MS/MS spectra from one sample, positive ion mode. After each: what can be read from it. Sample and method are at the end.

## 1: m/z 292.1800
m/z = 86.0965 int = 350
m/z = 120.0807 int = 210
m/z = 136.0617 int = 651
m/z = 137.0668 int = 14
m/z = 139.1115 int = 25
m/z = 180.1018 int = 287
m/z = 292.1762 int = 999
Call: By mass alone: 120.0807 C8H10N+, 86.0965 C5H12N+. Possible markers: 120.0807 (phenylalanine immonium), 86.0965 (leucine or isoleucine immonium). Elutes at 2.4 min.

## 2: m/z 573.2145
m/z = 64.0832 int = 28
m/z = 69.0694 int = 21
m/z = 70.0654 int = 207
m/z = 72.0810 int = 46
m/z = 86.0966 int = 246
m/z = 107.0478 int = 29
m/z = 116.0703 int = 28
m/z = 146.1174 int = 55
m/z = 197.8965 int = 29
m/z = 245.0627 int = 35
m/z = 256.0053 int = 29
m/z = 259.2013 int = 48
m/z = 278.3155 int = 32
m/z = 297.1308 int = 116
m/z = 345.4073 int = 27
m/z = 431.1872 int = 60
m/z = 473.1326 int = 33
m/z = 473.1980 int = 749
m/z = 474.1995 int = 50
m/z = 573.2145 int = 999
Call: By mass alone: 86.0966 C5H12N+, 72.0810 C4H10N+, 70.0654 C4H8N+. Possible markers: 86.0966 (leucine or isoleucine immonium), 70.0654 (proline immonium). Elutes at 2.2 min.

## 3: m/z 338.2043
m/z = 69.0336 int = 25 annotation = C4H5O+
m/z = 72.0811 int = 45 annotation = C4H10N+
m/z = 81.0701 int = 16 annotation = C6H9+
m/z = 86.0964 int = 54 annotation = C5H12N+
m/z = 98.0600 int = 20 annotation = C5H8NO+
m/z = 109.1009 int = 21 annotation = C8H13+
m/z = 116.0705 int = 59 annotation = C5H10NO2+
m/z = 120.0807 int = 119 annotation = C8H10N+
m/z = 121.0841 int = 75
m/z = 139.1115 int = 20 annotation = C9H15O+
m/z = 143.1179 int = 19 annotation = C7H15N2O+
m/z = 177.1022 int = 45 annotation = C10H13N2O+
m/z = 178.0864 int = 19 annotation = C10H12NO2+
m/z = 180.1018 int = 44 annotation = C10H14NO2+
m/z = 181.1057 int = 42
m/z = 209.0450 int = 64
m/z = 223.0597 int = 41
m/z = 238.1258 int = 21
m/z = 275.0786 int = 21
m/z = 285.0388 int = 194
m/z = 303.0495 int = 52
m/z = 338.2049 int = 999 annotation = precursor
Call: Likely formula C15H29N3O4 ([M+Na]+, ion C15H29N3NaO4+). Another ion of the same compound would help confirm this. Elutes at 2.1 min.

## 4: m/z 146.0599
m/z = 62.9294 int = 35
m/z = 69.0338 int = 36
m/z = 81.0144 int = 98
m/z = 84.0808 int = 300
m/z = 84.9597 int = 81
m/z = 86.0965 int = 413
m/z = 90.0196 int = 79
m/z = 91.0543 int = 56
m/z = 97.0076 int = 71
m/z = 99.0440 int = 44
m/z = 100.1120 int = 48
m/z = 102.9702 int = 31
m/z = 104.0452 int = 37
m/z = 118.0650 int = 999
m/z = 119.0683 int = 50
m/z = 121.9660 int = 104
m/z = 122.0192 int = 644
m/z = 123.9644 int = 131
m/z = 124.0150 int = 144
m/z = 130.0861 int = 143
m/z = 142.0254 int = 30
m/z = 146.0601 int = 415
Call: The ion is C9H8NO+. Much of the strong signal is not assigned to this ion. Elutes at 2.3 min.

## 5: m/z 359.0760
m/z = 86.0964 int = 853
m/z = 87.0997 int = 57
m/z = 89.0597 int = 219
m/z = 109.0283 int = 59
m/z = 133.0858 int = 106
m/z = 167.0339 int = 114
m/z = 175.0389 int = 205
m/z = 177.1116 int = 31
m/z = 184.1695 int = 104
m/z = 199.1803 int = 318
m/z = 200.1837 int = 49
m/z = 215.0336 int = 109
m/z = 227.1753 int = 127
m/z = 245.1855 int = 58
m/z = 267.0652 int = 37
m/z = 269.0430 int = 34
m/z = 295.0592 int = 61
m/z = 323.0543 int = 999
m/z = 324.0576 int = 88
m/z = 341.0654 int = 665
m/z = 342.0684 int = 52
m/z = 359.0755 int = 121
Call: Precursor loses H2O to 341.0654, 2 H2O to 323.0543. By mass alone: 133.0858 C6H13O3+, 109.0283 C6H5O2+, 89.0597 C4H9O2+, 86.0964 C5H12N+. Possible markers: 89.0597 (polyethylene glycol unit), 86.0964 (leucine or isoleucine immonium). Elutes at 2.2 min.

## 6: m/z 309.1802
m/z = 67.0546 int = 97 annotation = C5H7+
m/z = 70.0655 int = 37
m/z = 72.0811 int = 42 annotation = C4H10N+
m/z = 86.0965 int = 744 annotation = C5H12N+
m/z = 87.0441 int = 164 annotation = C4H7O2+
m/z = 109.1011 int = 247 annotation = C8H13+
m/z = 120.0809 int = 34
m/z = 136.0617 int = 241
m/z = 136.0756 int = 259 annotation = C8H10NO+
m/z = 137.0594 int = 42 annotation = C8H9O2+
m/z = 137.0966 int = 34
m/z = 139.1118 int = 81 annotation = C9H15O+
m/z = 152.0567 int = 999
m/z = 153.0604 int = 33
m/z = 155.1069 int = 243 annotation = C9H15O2+
m/z = 173.1174 int = 565 annotation = C9H17O3+
m/z = 179.0701 int = 309 annotation = C10H11O3+
m/z = 196.0968 int = 661 annotation = C10H14NO3+
m/z = 204.1376 int = 140 annotation = C13H18NO+
m/z = 222.1492 int = 118 annotation = C13H20NO2+
m/z = 275.1484 int = 271
m/z = 294.0979 int = 69
Call: Likely formula C16H24N2O4 ([M+H]+, ion C16H25N2O4+). Class: Carboxylic acids and derivatives. Elutes at 2.0 min.
Chance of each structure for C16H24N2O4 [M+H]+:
- COC(=O)C(Cc1ccc(O)cc1)NC(=O)C(N)CC(C)C (0.24)
- CCC(C)C(N)C(=O)NC(Cc1ccc(O)cc1)C(=O)OC (in silico) (0.09)
- none of these (0.67)

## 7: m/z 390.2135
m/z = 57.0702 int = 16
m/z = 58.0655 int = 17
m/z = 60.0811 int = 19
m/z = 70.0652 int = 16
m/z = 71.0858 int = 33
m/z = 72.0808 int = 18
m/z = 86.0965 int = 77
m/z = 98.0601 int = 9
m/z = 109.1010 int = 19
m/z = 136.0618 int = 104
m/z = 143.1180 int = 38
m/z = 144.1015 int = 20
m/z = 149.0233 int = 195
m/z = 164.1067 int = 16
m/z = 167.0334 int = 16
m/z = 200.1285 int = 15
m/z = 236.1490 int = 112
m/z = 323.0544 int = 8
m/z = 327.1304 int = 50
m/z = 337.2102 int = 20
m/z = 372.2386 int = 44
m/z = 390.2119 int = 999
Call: By mass alone: 143.1180 C7H15N2O+, 109.1010 C8H13+, 86.0965 C5H12N+, 72.0808 C4H10N+, 71.0858 C5H11+, 70.0652 C4H8N+, 60.0811 C3H10N+, 58.0655 C3H8N+, 57.0702 C4H9+. Possible markers: 86.0965 (leucine or isoleucine immonium). Elutes at 2.2 min.

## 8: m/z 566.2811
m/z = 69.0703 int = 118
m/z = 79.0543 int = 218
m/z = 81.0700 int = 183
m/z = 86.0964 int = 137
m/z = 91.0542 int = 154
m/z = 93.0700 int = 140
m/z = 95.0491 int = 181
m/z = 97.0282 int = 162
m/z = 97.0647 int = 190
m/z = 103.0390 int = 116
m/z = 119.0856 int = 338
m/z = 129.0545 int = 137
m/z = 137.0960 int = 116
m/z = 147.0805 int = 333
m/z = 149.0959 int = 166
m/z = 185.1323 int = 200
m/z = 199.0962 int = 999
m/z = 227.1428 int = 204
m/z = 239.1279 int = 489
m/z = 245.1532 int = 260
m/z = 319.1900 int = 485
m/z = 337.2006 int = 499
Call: Ranked ion formulas (unconfirmed): C25H44NO13+, score 0.54. Assuming C25H44NO13+: peaks explained: 337.2006 C19H29O5+, 245.1532 C16H21O2+, 239.1279 C13H19O4+, 227.1428 C16H19O+, 199.0962 C10H15O4+, 185.1323 C14H17+, 149.0959 C10H13O+, 147.0805 C10H11O+, 137.0960 C9H13O+, 129.0545 C6H9O3+, 119.0856 C9H11+, 103.0390 C4H7O3+, 97.0647 C6H9O+, 97.0282 C5H5O2+, 95.0491 C6H7O+, 93.0700 C7H9+, 91.0542 C7H7+, 81.0700 C6H9+, 79.0543 C6H7+, 69.0703 C5H9+. Elutes at 2.2 min.

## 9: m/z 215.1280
m/z = 57.0339 int = 107 annotation = C3H5O+
m/z = 67.0545 int = 59 annotation = C5H7+
m/z = 69.0702 int = 37
m/z = 70.0654 int = 24
m/z = 84.9595 int = 22
m/z = 86.0964 int = 20
m/z = 95.0855 int = 999 annotation = C7H11+
m/z = 96.0888 int = 42
m/z = 97.0649 int = 30
m/z = 103.0388 int = 120 annotation = C4H7O3+
m/z = 109.1012 int = 23
m/z = 123.0805 int = 39
m/z = 141.0545 int = 23
m/z = 141.0908 int = 50 annotation = C8H13O2+
m/z = 154.1224 int = 29
m/z = 156.1383 int = 419
m/z = 159.1017 int = 156 annotation = C8H15O3+
m/z = 215.1266 int = 187 annotation = precursor
Call: Likely formula C11H18O4 ([M+H]+, ion C11H19O4+). Elutes at 2.0 min.

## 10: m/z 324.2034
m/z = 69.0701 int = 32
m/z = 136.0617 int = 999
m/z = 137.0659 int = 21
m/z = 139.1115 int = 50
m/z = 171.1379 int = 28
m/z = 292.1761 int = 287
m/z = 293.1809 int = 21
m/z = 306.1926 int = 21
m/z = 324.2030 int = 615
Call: Ranked ion formulas (unconfirmed): C15H26N5O3+, score 0.54. If right, neutral C15H25N5O3, [M+H]+. Assuming C15H26N5O3+: fragment formulas: 292.1761 C14H22N5O2+, 139.1115 C9H15O+, 136.0617 C5H6N5+. Elutes at 2.1 min.

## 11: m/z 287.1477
m/z = 57.0339 int = 123 annotation = C3H5O+
m/z = 67.0545 int = 107 annotation = C5H7+
m/z = 79.0543 int = 212 annotation = C6H7+
m/z = 81.0700 int = 144 annotation = C6H9+
m/z = 83.0491 int = 112 annotation = C5H7O+
m/z = 87.0442 int = 134 annotation = C4H7O2+
m/z = 93.0699 int = 342 annotation = C7H9+
m/z = 95.0854 int = 83 annotation = C7H11+
m/z = 107.0855 int = 248 annotation = C8H11+
m/z = 121.1011 int = 999 annotation = C9H13+
m/z = 131.0855 int = 340 annotation = C10H11+
m/z = 139.1118 int = 111 annotation = C9H15O+
m/z = 149.0960 int = 497 annotation = C10H13O+
m/z = 167.1066 int = 477 annotation = C10H15O2+
m/z = 196.1331 int = 94
m/z = 213.1118 int = 183 annotation = C11H17O4+
m/z = 227.0592 int = 101
m/z = 245.0695 int = 369
m/z = 246.0738 int = 112
m/z = 263.0806 int = 185
m/z = 269.1354 int = 388
m/z = 287.1470 int = 846 annotation = precursor
Call: Best ion formula, uncertain: C14H23O6+. Another ion of the same compound would help confirm this. Elutes at 2.3 min.

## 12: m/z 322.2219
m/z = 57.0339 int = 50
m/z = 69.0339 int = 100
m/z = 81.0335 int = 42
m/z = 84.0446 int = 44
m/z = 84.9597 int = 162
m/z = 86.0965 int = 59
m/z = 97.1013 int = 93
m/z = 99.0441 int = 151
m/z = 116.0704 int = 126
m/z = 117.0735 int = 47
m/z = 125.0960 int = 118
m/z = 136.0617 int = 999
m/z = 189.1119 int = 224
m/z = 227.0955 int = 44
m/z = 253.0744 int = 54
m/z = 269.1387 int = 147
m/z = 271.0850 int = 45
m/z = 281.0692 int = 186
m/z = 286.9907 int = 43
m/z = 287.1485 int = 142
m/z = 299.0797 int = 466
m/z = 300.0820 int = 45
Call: By mass alone: 136.0617 C5H6N5+, 116.0704 C5H10NO2+, 99.0441 C5H7O2+, 97.1013 C7H13+, 86.0965 C5H12N+, 69.0339 C4H5O+. Possible markers: 136.0617 (protonated adenine). Elutes at 2.1 min.

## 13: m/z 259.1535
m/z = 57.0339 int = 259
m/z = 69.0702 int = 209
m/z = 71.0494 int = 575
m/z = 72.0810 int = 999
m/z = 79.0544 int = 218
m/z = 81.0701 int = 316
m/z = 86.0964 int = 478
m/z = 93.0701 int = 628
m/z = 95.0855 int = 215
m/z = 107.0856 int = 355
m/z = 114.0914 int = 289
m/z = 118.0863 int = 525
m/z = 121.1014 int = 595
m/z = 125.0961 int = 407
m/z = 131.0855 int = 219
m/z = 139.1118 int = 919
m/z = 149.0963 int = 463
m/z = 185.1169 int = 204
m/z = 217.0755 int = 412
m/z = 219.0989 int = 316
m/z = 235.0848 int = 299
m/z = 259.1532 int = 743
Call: By mass alone: 139.1118 C9H15O+, 125.0961 C8H13O+, 121.1014 C9H13+, 114.0914 C6H12NO+, 107.0856 C8H11+, 95.0855 C7H11+, 93.0701 C7H9+, 86.0964 C5H12N+, 81.0701 C6H9+, 79.0544 C6H7+, 72.0810 C4H10N+, 71.0494 C4H7O+, 69.0702 C5H9+, 57.0339 C3H5O+. Possible markers: 86.0964 (leucine or isoleucine immonium). Elutes at 2.1 min.

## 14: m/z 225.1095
m/z = 67.0546 int = 82 annotation = C5H7+
m/z = 81.0701 int = 82 annotation = C6H9+
m/z = 87.0440 int = 79 annotation = C4H7O2+
m/z = 95.0854 int = 77 annotation = C7H11+
m/z = 99.0440 int = 109 annotation = C5H7O2+
m/z = 107.0854 int = 94 annotation = C8H11+
m/z = 109.0645 int = 93 annotation = C7H9O+
m/z = 109.1013 int = 78 annotation = C8H13+
m/z = 119.0854 int = 48 annotation = C9H11+
m/z = 121.1010 int = 128 annotation = C9H13+
m/z = 131.0857 int = 68 annotation = C10H11+
m/z = 133.1013 int = 42 annotation = C10H13+
m/z = 147.0808 int = 69 annotation = C10H11O+
m/z = 149.0959 int = 102 annotation = C10H13O+
m/z = 151.0760 int = 42 annotation = C9H11O2+
m/z = 162.0074 int = 76
m/z = 175.1115 int = 42
m/z = 189.1278 int = 79
m/z = 193.0130 int = 181
m/z = 193.0493 int = 48
m/z = 207.1379 int = 105
m/z = 225.1099 int = 999 annotation = precursor
Call: Best ion formula, uncertain: C10H18NaO4+. The call may need more than this one scan. Elutes at 2.2 min.

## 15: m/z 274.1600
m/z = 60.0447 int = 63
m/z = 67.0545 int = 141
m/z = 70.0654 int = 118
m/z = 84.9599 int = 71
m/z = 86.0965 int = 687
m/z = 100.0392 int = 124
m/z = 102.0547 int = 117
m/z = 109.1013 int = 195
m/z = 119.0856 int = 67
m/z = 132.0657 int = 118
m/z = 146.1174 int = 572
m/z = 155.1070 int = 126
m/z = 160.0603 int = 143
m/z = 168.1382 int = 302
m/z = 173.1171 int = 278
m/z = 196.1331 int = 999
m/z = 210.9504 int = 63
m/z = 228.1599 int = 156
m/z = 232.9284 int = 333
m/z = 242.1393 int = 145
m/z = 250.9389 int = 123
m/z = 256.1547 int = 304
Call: By mass alone: 155.1070 C9H15O2+, 109.1013 C8H13+, 102.0547 C4H8NO2+, 100.0392 C4H6NO2+, 86.0965 C5H12N+, 70.0654 C4H8N+, 67.0545 C5H7+, 60.0447 C2H6NO+. Possible markers: 86.0965 (leucine or isoleucine immonium). Elutes at 2.1 min.

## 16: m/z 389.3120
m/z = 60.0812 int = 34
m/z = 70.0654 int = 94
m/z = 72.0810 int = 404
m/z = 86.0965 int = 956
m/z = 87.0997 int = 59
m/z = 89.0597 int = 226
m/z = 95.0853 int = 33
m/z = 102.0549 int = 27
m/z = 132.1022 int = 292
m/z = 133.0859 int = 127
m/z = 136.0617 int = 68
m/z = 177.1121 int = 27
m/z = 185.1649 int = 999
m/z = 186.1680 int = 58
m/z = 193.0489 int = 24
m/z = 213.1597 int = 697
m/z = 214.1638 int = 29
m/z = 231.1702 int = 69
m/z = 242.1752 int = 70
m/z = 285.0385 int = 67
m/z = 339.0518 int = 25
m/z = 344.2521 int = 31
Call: By mass alone: 136.0617 C5H6N5+, 133.0859 C6H13O3+, 132.1022 C6H14NO2+, 89.0597 C4H9O2+, 86.0965 C5H12N+, 72.0810 C4H10N+, 70.0654 C4H8N+. Possible markers: 89.0597 (polyethylene glycol unit), 86.0965 (leucine or isoleucine immonium). Elutes at 2.3 min.

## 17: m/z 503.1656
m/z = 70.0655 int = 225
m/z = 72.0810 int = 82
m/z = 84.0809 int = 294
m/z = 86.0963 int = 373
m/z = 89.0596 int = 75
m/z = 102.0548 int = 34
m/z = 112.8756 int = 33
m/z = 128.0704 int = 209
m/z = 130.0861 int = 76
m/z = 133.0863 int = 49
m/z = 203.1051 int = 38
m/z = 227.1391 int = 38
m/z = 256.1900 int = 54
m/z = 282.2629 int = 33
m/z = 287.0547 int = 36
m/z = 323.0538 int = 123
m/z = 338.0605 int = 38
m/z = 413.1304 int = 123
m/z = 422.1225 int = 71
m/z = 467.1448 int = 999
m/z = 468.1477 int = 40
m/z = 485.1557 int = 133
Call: Precursor loses H2O to 485.1557, 2 H2O to 467.1448. By mass alone: 89.0596 C4H9O2+, 86.0963 C5H12N+, 84.0809 C5H10N+, 72.0810 C4H10N+, 70.0655 C4H8N+. Possible markers: 86.0963 (leucine or isoleucine immonium), 84.0809 (lysine or pipecolate immonium), 70.0655 (proline immonium). Ranked ion formulas (unconfirmed): C24H27N2O10+, score 0.48. Elutes at 2.1 min.

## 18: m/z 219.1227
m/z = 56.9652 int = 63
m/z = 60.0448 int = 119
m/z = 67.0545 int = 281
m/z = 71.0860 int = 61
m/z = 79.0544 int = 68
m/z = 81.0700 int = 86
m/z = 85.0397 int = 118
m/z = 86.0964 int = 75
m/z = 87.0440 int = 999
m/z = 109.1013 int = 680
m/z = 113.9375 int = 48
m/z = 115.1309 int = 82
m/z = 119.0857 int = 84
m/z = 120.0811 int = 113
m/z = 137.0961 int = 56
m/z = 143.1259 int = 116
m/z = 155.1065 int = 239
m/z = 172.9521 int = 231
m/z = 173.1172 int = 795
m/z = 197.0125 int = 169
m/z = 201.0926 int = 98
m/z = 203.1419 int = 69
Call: Precursor loses CH2O2 to 173.1172, CH2O2 + H2O to 155.1065. By mass alone: 120.0811 C8H10N+, 109.1013 C8H13+, 87.0440 C4H7O2+, 86.0964 C5H12N+, 85.0397 C3H5N2O+, 81.0700 C6H9+, 71.0860 C5H11+, 67.0545 C5H7+, 60.0448 C2H6NO+. Elutes at 2.2 min.

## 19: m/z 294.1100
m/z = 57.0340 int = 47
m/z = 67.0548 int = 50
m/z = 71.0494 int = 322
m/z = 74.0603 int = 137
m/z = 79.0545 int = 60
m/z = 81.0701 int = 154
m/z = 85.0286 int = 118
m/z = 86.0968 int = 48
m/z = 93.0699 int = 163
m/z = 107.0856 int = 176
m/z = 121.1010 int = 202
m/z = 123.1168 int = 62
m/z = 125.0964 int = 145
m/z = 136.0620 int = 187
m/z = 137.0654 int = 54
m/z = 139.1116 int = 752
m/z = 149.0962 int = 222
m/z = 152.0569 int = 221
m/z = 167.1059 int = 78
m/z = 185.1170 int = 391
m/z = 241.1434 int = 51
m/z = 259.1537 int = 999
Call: Best ion formula, uncertain: C16H17NNaO3+. Another ion of the same compound would help confirm this. Elutes at 2.0 min.

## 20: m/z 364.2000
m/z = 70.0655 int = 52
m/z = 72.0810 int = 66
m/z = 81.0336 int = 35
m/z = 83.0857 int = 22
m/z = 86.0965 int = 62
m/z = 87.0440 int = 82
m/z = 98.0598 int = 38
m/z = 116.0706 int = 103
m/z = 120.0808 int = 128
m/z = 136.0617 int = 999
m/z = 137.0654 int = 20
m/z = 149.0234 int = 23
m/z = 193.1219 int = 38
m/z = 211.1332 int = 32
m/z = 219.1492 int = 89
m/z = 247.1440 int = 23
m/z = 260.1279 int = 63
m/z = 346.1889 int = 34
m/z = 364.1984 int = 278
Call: By mass alone: 136.0617 C5H6N5+, 120.0808 C8H10N+, 116.0706 C5H10NO2+, 87.0440 C4H7O2+, 86.0965 C5H12N+, 72.0810 C4H10N+, 70.0655 C4H8N+. Possible markers: 136.0617 (protonated adenine). Elutes at 2.1 min.

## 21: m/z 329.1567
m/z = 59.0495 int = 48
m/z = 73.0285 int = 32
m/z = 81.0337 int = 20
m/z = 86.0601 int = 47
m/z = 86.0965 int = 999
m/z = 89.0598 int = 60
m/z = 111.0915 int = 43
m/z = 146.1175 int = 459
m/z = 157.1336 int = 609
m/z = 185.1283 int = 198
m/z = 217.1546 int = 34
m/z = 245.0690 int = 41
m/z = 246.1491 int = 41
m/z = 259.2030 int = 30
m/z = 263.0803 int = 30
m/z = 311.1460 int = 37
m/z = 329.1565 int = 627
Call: Ranked ion formulas (unconfirmed): C12H21N6O5+, score 0.68. If right, neutral C12H20N6O5, [M+H]+. Assuming C12H21N6O5+: main product ions: 185.1283 C9H17N2O2+, 157.1336 C8H17N2O+, 146.1175 C7H16NO2+, 111.0915 C6H11N2+, 89.0598 C4H9O2+, 86.0965 C5H12N+, 86.0601 C4H8NO+, 59.0495 C3H7O+. Elutes at 2.3 min.

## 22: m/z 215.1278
m/z = 67.0545 int = 129 annotation = C5H7+
m/z = 81.0699 int = 102 annotation = C6H9+
m/z = 91.0542 int = 202 annotation = C7H7+
m/z = 93.0700 int = 71 annotation = C7H9+
m/z = 95.0853 int = 112 annotation = C7H11+
m/z = 105.0699 int = 118 annotation = C8H9+
m/z = 107.0854 int = 126 annotation = C8H11+
m/z = 109.1012 int = 336 annotation = C8H13+
m/z = 119.0854 int = 55 annotation = C9H11+
m/z = 123.1168 int = 52 annotation = C9H15+
m/z = 133.1011 int = 999 annotation = C10H13+
m/z = 134.1045 int = 57
m/z = 137.0963 int = 54 annotation = C9H13O+
m/z = 143.0856 int = 55 annotation = C11H11+
m/z = 151.1115 int = 574 annotation = C10H15O+
m/z = 151.9379 int = 64
m/z = 152.1147 int = 32
m/z = 161.0962 int = 243 annotation = C11H13O+
m/z = 169.1228 int = 83 annotation = C10H17O2+
m/z = 179.1064 int = 194 annotation = C11H15O2+
m/z = 197.1176 int = 72 annotation = C11H17O3+
m/z = 215.1274 int = 419 annotation = precursor
Call: A weak lead: FA 11:2;O2, C11H18O4, [M+H]+. Elutes at 2.3 min.

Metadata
Source given for the study: environmental samples
Mass spectrometer: Q Exactive
Preparation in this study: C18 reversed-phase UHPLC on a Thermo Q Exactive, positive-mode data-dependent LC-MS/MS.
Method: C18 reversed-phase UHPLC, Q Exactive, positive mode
Study: EMP 500 Metabolomics
